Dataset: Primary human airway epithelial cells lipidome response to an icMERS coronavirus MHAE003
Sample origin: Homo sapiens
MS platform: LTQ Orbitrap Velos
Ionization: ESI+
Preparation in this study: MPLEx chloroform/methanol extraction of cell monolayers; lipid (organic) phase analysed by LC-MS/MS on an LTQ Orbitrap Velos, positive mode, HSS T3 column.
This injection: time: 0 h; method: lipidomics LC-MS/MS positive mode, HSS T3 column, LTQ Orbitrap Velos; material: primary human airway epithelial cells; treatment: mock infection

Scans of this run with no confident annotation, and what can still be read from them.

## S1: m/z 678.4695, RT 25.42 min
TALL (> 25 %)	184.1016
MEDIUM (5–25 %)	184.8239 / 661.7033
Ranked ion formulas (unconfirmed): C35H69NO9P+ 0.08.

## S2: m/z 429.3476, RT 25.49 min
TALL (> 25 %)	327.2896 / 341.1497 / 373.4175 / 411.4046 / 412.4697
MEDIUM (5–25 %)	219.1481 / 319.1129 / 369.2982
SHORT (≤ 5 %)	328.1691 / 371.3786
Tentative composition C27H45N2O2+. A better scan would help confirm this.

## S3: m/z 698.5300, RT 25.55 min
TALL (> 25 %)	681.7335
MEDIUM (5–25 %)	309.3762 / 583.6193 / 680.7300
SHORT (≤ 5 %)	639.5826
Tentative composition C36H74NO11+. What was isolated is the M+2 isotope of that ion.

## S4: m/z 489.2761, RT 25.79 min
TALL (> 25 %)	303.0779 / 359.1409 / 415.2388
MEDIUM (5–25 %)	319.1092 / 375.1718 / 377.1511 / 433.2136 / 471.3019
Ranked ion formulas (unconfirmed): C28H42O5P+ 0.22. Mass differences fit C4H8 to 433.2136.

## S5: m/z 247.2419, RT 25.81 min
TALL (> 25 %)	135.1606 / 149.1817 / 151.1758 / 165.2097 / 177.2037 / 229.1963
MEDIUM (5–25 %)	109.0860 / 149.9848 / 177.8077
The ion is C18H31+. A better scan would help confirm this. Some main peaks are unassigned, so the spectrum may be mixed.

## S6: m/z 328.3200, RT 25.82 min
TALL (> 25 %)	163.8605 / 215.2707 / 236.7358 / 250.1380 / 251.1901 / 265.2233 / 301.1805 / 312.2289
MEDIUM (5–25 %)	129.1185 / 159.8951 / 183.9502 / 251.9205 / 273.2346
The ion is C20H42NO2+. Some main peaks are unassigned, so the spectrum may be mixed.

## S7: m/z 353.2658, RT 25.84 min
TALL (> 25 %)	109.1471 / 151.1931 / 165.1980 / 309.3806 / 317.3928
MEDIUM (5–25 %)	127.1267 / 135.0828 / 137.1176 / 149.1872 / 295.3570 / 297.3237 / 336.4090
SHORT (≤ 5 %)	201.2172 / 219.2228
Tentative composition C19H38NaO4+. This ion alone may not settle the call.

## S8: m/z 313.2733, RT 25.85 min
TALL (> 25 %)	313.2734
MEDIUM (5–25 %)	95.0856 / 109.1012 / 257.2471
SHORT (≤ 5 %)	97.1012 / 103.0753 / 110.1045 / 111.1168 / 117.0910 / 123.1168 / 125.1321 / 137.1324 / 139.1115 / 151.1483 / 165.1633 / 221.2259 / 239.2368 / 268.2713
Likely the lipid MG 16:0 (C19H38O4, [M+H-H2O]+). Estimated probability 0.74.
Peaks:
- 313.2734 precursor
- 257.2471 C16H33O2+ (loss of C3H4O)
- 239.2368 C16H31O+ (loss of C3H6O2)
- 221.2259 C16H29+ (loss of C3H8O3)
- 165.1633 C12H21+ (loss of C7H16O3)
- 151.1483 C11H19+ (loss of C8H18O3)
- 139.1115 C9H15O+ (loss of C10H22O2)
- 137.1324 C10H17+ (loss of C9H20O3)
- 125.1321 C9H17+ (loss of C10H20O3)
- 123.1168 C9H15+ (loss of C10H22O3)
- 117.0910 C6H13O2+ (loss of C13H24O)
- 111.1168 C8H15+
- 109.1012 C8H13+
- 103.0753 C5H11O2+
- 97.1012 C7H13+
- 95.0856 C7H11+

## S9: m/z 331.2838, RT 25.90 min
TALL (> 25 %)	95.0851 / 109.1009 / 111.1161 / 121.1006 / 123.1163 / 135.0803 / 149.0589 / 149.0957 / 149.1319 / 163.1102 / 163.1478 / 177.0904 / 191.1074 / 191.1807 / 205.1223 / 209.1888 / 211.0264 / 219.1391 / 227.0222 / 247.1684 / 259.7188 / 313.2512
Tentative composition C19H39O4+.

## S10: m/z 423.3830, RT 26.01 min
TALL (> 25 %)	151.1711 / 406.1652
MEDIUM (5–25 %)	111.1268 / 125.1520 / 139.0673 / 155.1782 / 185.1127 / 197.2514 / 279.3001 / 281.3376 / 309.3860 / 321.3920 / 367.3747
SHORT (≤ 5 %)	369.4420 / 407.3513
The ion is C27H51O3+. A better scan would help confirm this. Some main peaks are unassigned, so the spectrum may be mixed.

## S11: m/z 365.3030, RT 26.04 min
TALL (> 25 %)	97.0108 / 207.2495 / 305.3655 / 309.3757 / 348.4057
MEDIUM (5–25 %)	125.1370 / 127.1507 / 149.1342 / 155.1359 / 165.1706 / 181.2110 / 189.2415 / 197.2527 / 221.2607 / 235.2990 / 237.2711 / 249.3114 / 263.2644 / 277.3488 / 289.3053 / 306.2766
Tentative composition C23H41O3+. A better scan would help confirm this.

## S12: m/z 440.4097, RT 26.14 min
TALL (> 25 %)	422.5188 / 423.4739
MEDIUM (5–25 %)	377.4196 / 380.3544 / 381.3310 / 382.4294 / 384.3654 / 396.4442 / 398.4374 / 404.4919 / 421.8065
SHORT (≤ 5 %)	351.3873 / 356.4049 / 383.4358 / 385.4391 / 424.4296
Tentative composition C27H54NO3+. A better scan would help confirm this. Some main peaks are unassigned, so the spectrum may be mixed.

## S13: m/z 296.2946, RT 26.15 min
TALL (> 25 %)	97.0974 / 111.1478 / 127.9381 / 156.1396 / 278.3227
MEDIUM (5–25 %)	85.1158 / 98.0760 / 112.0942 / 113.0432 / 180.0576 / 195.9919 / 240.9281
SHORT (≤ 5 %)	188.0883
Tentative composition C19H38NO+. A better scan would help confirm this. Some main peaks are unassigned, so the spectrum may be mixed.

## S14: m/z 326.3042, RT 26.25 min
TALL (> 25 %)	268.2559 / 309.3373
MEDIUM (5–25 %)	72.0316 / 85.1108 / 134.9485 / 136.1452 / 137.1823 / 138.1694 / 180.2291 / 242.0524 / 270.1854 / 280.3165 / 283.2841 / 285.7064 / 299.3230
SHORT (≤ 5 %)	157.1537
The ion is C20H40NO2+. Some main peaks are unassigned, so the spectrum may be mixed.

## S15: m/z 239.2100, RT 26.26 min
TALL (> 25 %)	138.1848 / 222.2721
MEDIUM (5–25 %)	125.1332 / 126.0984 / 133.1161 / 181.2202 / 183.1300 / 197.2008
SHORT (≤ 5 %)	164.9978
The ion is C14H27N2O+. A better scan would help confirm this. Some main peaks are unassigned, so the spectrum may be mixed.
